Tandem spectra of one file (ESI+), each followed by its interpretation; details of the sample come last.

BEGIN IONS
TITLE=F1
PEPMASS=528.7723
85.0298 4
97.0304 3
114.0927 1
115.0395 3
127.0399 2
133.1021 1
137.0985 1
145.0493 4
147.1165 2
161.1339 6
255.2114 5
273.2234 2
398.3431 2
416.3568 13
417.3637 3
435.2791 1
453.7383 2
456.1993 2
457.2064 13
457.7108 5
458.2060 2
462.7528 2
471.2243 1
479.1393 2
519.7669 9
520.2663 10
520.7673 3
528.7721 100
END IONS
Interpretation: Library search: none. No formula scored well. By mass alone: 161.1339 C12H17+, 133.1021 C10H13+, 127.0399 C6H7O3+, 115.0395 C5H7O3+, 114.0927 C6H12NO+, 85.0298 C4H5O2+. It comes off at 4.6 min.

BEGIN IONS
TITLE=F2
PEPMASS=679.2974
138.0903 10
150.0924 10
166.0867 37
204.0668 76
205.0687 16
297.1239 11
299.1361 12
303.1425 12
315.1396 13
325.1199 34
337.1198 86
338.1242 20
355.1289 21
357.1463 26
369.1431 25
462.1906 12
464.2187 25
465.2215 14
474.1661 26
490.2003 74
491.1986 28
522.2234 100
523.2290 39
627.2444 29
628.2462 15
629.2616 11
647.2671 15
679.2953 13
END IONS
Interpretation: Tentatively Hv-NCC-1, COC(=O)C1C(=O)c2c([nH]c(Cc3[nH]c(C=O)c(C)c3CCO)c2C)C1c1[nH]c(CC2NC(=O)C(C(O)CO)=C2C)c(C)c1CCC(=O)O (C35H42N4O10, [M+H]+). (p = 0.65). It comes off at 4.3 min.
Chance of each structure for C35H42N4O10 [M+H]+: 0.65 Hv-NCC-1, COC(=O)C1C(=O)c2c([nH]c(Cc3[nH]c(C=O)c(C)c3CCO)c2C)C1c1[nH]c(CC2NC(=O)C(C(O)CO)=C2C)c(C)c1CCC(=O)O; 0.35 other
Peak assignments: m/z 150.0924 C9H12NO+; m/z 166.0867 C9H12NO2+; m/z 204.0668 C11H10NO3+; m/z 297.1239 C17H17N2O3+; m/z 303.1425 C9H23N2O9+; m/z 325.1199 C18H17N2O4+; m/z 337.1198 C19H17N2O4+; m/z 355.1289 C19H19N2O5+; m/z 357.1463 C19H21N2O5+; m/z 369.1431 C15H21N4O7+; m/z 462.1906 C22H28N3O8+; m/z 464.2187 C26H30N3O5+; m/z 490.2003 C27H28N3O6+; m/z 491.1986 C28H29NO7+•; m/z 627.2444 C34H35N4O8+; m/z 628.2462 C35H36N2O9+•; m/z 629.2616 C34H37N4O8+; m/z 679.2953 C35H43N4O10+ (precursor)

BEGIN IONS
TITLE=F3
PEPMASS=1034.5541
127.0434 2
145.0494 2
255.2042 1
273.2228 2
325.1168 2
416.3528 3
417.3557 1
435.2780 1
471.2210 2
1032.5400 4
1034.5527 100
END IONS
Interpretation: Ion formula C50H84NO21+; adduct and structure open. Class: Steroids and steroid derivatives. (p = 1.00). It comes off at 4.6 min.
Peak assignments: m/z 145.0494 C6H9O4+; m/z 273.2228 C19H29O+; m/z 325.1168 C15H19NO7+•; m/z 416.3528 C27H46NO2+; m/z 435.2780 C25H39O6+; m/z 471.2210 C30H31O5+; m/z 1034.5527 C50H84NO21+ (precursor)

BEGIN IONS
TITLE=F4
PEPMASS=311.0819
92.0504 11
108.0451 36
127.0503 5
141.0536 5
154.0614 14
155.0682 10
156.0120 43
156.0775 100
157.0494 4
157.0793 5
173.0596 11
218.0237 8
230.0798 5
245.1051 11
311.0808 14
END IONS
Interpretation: [M+H]+ of C12H14N4O4S, probably Sulfadimethoxine, COc1cc(NS(=O)(=O)c2ccc(N)cc2)nc(OC)n1. Class: Benzene and substituted derivatives. (p = 0.79). It comes off at 4.4 min.
Chance of each structure for C12H14N4O4S [M+H]+: 0.79 Sulfadimethoxine, COc1cc(NS(=O)(=O)c2ccc(N)cc2)nc(OC)n1; 0.09 sulphamoprine, COc1cc(OC)nc(NS(=O)(=O)c2ccc(N)cc2)n1; 0.05 Sulfadoxine, COc1ncnc(NS(=O)(=O)c2ccc(N)cc2)c1OC; 0.07 other
Peak assignments: m/z 92.0504 C6H6N+ (piece *c1ccc(N)cc1); m/z 108.0451 C6H6NO+; m/z 127.0503 C5H7N2O2+; m/z 154.0614 C6H8N3O2+ (piece *Nc1cc(OC)nc(OC)n1); m/z 156.0120 C6H6NO2S+ (piece *S(=O)(=O)c1ccc(N)cc1); m/z 156.0775 C6H10N3O2+ (piece *Nc1cc(OC)nc(OC)n1); m/z 157.0494 C7H9O4+; m/z 218.0237 C6H8N3O4S+ (piece *S(=O)(=O)Nc1cc(OC)nc(OC)n1); m/z 245.1051 C12H13N4O2+; m/z 311.0808 C12H15N4O4S+ (precursor)

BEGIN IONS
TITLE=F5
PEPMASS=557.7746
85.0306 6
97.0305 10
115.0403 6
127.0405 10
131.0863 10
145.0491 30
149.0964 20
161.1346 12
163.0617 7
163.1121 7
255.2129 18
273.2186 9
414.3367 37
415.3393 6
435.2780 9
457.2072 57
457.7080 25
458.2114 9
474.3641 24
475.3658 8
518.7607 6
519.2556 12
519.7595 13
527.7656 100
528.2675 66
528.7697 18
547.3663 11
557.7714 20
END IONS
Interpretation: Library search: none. No formula scored well. Precursor loses CH2O to 527.7656. By mass alone: 131.0863 C10H11+, 127.0405 C6H7O3+, 115.0403 C5H7O3+. It comes off at 4.3 min.

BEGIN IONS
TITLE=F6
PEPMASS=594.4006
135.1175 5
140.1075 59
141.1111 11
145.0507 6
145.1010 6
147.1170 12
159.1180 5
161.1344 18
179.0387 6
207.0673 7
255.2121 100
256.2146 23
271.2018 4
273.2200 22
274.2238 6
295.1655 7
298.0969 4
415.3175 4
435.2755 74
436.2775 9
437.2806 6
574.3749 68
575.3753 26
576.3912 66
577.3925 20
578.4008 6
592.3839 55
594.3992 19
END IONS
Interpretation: Tentative composition C33H56NO8+. (p = 0.59). It comes off at 4.4 min.
Peak assignments: m/z 135.1175 C10H15+; m/z 140.1075 C8H14NO+; m/z 145.0507 C6H9O4+; m/z 145.1010 C11H13+; m/z 147.1170 C11H15+; m/z 159.1180 C12H15+; m/z 207.0673 C11H11O4+; m/z 255.2121 C19H27+; m/z 435.2755 C25H39O6+; m/z 576.3912 C33H54NO7+; m/z 594.3992 C33H56NO8+ (precursor)

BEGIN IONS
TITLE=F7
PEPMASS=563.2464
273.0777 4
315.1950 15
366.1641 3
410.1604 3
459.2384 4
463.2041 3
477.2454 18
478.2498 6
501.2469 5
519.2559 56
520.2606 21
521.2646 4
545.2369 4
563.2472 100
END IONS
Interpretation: Ion formula C27H40NaO11+; adduct and structure open. Another ion of the same compound would help confirm this. It comes off at 4.9 min.

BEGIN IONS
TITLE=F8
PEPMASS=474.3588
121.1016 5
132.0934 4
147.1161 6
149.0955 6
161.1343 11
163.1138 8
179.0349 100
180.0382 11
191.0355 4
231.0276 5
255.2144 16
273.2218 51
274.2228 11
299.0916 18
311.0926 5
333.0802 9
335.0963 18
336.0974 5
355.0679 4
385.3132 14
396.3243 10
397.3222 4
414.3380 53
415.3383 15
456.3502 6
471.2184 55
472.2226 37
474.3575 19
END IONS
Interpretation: Ion formula C29H48NO4+; adduct and structure open. Class: Steroids and steroid derivatives. A better scan would help confirm this. (p = 0.96). It comes off at 4.6 min.
Peak assignments: m/z 121.1016 C9H13+; m/z 161.1343 C12H17+; m/z 179.0349 C9H7O4+; m/z 191.0355 C10H7O4+; m/z 273.2218 C19H29O+; m/z 385.3132 C26H41O2+; m/z 414.3380 C27H44NO2+; m/z 456.3502 C29H46NO3+; m/z 474.3575 C29H48NO4+ (precursor)

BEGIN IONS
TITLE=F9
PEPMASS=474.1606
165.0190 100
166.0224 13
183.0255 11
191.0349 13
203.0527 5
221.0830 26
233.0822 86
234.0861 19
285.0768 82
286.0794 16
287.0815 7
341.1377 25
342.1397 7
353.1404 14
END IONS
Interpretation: Tentative composition C24H28NO7S+. (p = 0.75). It comes off at 5.0 min.
Peak assignments: m/z 165.0190 C8H5O4+; m/z 191.0349 C10H7O4+; m/z 203.0527 C12H11OS+; m/z 221.0830 C12H13O4+; m/z 233.0822 C13H13O4+; m/z 285.0768 C16H13O5+; m/z 353.1404 C21H21O5+

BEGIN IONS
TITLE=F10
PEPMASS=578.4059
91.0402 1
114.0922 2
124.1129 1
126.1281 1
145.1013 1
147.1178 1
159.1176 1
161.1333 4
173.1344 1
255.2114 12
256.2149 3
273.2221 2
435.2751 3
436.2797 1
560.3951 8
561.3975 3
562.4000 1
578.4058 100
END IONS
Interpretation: Likely CC1CCC2(NC1)OC1CC3C4CCC5CC(OC6OC(CO)C(O)C(O)C6O)CCC5(C)C4CCC3(C)C1C2C or a close isomer (C33H55NO7, [M+H]+). (p = 0.71). It comes off at 4.5 min.
Chance of each structure for C33H55NO7 [M+H]+: 0.71 CC1CCC2(NC1)OC1CC3C4CCC5CC(OC6OC(CO)C(O)C(O)C6O)CCC5(C)C4CCC3(C)C1C2C; 0.29 other
Peak assignments: m/z 91.0402 C3H7O3+; m/z 114.0922 C6H12NO+; m/z 124.1129 C8H14N+; m/z 126.1281 C8H16N+; m/z 145.1013 C11H13+; m/z 147.1178 C11H15+; m/z 159.1176 C12H15+; m/z 161.1333 C12H17+; m/z 173.1344 C13H17+; m/z 255.2114 C19H27+; m/z 273.2221 C19H29O+; m/z 435.2751 C25H39O6+; m/z 560.3951 C33H54NO6+; m/z 578.4058 C33H56NO7+ (precursor)

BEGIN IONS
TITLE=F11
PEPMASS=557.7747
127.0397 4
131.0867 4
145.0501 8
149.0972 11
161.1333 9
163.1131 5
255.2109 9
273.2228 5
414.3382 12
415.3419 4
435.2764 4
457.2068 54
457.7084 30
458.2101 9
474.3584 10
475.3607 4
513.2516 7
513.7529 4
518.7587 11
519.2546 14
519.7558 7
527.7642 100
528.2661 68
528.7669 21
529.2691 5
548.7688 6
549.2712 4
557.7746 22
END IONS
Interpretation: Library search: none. No formula scored well. Precursor loses CH2O to 527.7642. By mass alone: 163.1131 C11H15O+, 161.1333 C12H17+, 149.0972 C10H13O+. It comes off at 4.5 min.

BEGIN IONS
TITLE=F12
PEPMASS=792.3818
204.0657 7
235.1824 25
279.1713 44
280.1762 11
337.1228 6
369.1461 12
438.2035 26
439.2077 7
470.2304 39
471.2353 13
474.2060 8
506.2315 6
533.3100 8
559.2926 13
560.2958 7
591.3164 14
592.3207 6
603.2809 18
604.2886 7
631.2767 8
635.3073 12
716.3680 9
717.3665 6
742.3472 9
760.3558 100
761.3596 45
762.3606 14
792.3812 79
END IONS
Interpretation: Tentative composition C38H59NNaO15+. Another ion of the same compound would help confirm this. (p = 0.60). It comes off at 4.4 min.
Peak assignments: m/z 204.0657 C11H10NO3+; m/z 438.2035 C24H31NaO6+•; m/z 533.3100 C28H46NaO8+; m/z 560.2958 C23H46NO14+; m/z 631.2767 C31H44NaO12+; m/z 760.3558 C37H55NNaO14+; m/z 792.3812 C38H59NNaO15+ (precursor)

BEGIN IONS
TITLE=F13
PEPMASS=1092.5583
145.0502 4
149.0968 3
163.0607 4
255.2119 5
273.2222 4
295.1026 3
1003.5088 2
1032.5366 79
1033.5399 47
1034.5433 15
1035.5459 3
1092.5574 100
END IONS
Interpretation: Tentative composition C52H86NO23+. (p = 0.53). It comes off at 4.5 min.
Chance of each structure for C52H85NO23 [M+H]+: 0.40 CC(=O)OC1CC(C)CNC12OC1CC3C4CCC5CC(OC6OC(CO)C(OC7OC(CO)C(O)C(OC8OCC(O)C(O)C8O)C7OC7OC(CO)C(O)C(O)C7O)C(O)C6O)CCC5(C)C4CCC3(C)C1C2C; 0.60 other
Peak assignments: m/z 145.0502 C6H9O4+; m/z 163.0607 C6H11O5+; m/z 255.2119 C19H27+; m/z 273.2222 C19H29O+; m/z 1032.5366 C50H82NO21+; m/z 1092.5574 C52H86NO23+ (precursor)

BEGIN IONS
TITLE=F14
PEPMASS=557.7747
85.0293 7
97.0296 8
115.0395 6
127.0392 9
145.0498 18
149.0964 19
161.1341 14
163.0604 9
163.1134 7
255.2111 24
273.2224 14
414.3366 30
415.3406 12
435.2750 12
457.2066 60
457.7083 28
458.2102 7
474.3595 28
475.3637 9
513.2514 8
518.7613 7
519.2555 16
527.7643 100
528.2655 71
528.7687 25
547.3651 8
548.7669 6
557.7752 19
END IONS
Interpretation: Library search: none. No formula scored well. Precursor loses CH2O to 527.7643. By mass alone: 163.1134 C11H15O+, 161.1341 C12H17+, 115.0395 C5H7O3+, 97.0296 C5H5O2+, 85.0293 C4H5O2+. It comes off at 4.3 min.

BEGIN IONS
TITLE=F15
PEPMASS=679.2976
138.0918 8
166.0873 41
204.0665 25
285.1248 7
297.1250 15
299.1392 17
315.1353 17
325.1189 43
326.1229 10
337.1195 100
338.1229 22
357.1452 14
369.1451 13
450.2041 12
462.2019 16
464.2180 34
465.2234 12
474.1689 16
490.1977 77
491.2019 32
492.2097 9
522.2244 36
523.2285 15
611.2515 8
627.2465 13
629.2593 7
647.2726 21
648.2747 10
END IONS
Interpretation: Tentatively Hv-NCC-1, COC(=O)C1C(=O)c2c([nH]c(Cc3[nH]c(C=O)c(C)c3CCO)c2C)C1c1[nH]c(CC2NC(=O)C(C(O)CO)=C2C)c(C)c1CCC(=O)O (C35H42N4O10, [M+H]+). (p = 0.69). It comes off at 4.4 min.
Chance of each structure for C35H42N4O10 [M+H]+: 0.69 Hv-NCC-1, COC(=O)C1C(=O)c2c([nH]c(Cc3[nH]c(C=O)c(C)c3CCO)c2C)C1c1[nH]c(CC2NC(=O)C(C(O)CO)=C2C)c(C)c1CCC(=O)O; 0.31 other
Peak assignments: m/z 138.0918 C8H12NO+; m/z 166.0873 C9H12NO2+; m/z 204.0665 C11H10NO3+; m/z 285.1248 C16H17N2O3+; m/z 297.1250 C17H17N2O3+; m/z 299.1392 C17H19N2O3+; m/z 315.1353 C17H19N2O4+; m/z 325.1189 C18H17N2O4+; m/z 337.1195 C19H17N2O4+; m/z 357.1452 C19H21N2O5+; m/z 369.1451 C20H21N2O5+; m/z 450.2041 C25H28N3O5+; m/z 462.2019 C23H30N2O8+•; m/z 474.1689 C26H24N3O6+; m/z 490.1977 C27H28N3O6+; m/z 522.2244 C28H32N3O7+; m/z 611.2515 C34H35N4O7+; m/z 627.2465 C34H35N4O8+; m/z 647.2726 C34H39N4O9+

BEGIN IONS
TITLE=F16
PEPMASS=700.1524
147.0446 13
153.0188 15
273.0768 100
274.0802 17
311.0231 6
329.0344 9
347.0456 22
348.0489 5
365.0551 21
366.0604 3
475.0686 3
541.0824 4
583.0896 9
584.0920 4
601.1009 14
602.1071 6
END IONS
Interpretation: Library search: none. Formula candidates: C32H30NO17+, score 0.73. Top candidate: [M+NH4]+ of C32H26O17. If C32H30NO17+: main product ions: 601.1009 C31H21O13+, 583.0896 C31H19O12+, 347.0456 C9H15O14+, 273.0768 C15H13O5+, 153.0188 C7H5O4+, 147.0446 C9H7O2+. It comes off at 4.9 min.

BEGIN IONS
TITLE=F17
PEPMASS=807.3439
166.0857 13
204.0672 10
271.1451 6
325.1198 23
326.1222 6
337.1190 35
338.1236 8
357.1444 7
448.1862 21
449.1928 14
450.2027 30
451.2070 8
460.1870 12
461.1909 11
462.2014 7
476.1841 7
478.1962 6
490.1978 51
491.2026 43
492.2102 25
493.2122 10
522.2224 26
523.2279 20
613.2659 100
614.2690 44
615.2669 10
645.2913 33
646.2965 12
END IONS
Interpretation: [M+H]+ of C41H50N4O13; a weak lead is C=CC1=C(C)C(Cc2[nH]c(C3c4[nH]c(Cc5[nH]c(C=O)c(C)c5CCOC5OC(CO)C(O)C(O)C5O)c(C)c4C(=O)C3C(=O)OC)c(CCC(=O)O)c2C)NC1=O or something close to it. (p = 0.50). It comes off at 4.8 min.
Chance of each structure for C41H50N4O13 [M+H]+: 0.50 C=CC1=C(C)C(Cc2[nH]c(C3c4[nH]c(Cc5[nH]c(C=O)c(C)c5CCOC5OC(CO)C(O)C(O)C5O)c(C)c4C(=O)C3C(=O)OC)c(CCC(=O)O)c2C)NC1=O; 0.50 other
Peak assignments: m/z 166.0857 C7H10N4O+•; m/z 204.0672 C11H10NO3+; m/z 271.1451 C16H19N2O2+; m/z 325.1198 C18H17N2O4+; m/z 337.1190 C19H17N2O4+; m/z 449.1928 C22H29N2O8+; m/z 450.2027 C25H28N3O5+; m/z 460.1870 C26H26N3O5+; m/z 476.1841 C26H26N3O6+; m/z 478.1962 C20H32NO12+; m/z 490.1978 C27H28N3O6+; m/z 492.2102 C21H34NO12+; m/z 522.2224 C22H36NO13+; m/z 645.2913 C34H45O12+

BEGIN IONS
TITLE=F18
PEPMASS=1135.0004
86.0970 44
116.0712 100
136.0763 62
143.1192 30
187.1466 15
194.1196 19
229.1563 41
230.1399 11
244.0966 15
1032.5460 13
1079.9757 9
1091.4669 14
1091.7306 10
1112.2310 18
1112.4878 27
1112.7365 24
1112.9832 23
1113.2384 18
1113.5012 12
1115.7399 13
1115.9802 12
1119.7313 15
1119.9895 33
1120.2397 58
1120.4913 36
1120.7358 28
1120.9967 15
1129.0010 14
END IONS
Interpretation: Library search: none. No formula scored well. By mass alone: 143.1192 C7H15N2O+, 116.0712 C5H10NO2+, 86.0970 C5H12N+. It comes off at 5.1 min.

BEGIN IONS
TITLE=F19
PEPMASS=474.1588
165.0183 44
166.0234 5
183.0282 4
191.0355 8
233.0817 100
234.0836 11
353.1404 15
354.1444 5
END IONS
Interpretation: Tentative composition C24H28NO7S+. (p = 0.75). It comes off at 5.1 min.
Peak assignments: m/z 165.0183 C8H5O4+; m/z 183.0282 C12H7S+; m/z 191.0355 C10H7O4+; m/z 233.0817 C13H13O4+; m/z 353.1404 C21H21O5+

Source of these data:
Source given for the study: food metagenome
Instrument: maXis
Sample: extract: ethanol; material: tomato; method: C18 reversed-phase UHPLC, maXis Impact, positive mode
Title: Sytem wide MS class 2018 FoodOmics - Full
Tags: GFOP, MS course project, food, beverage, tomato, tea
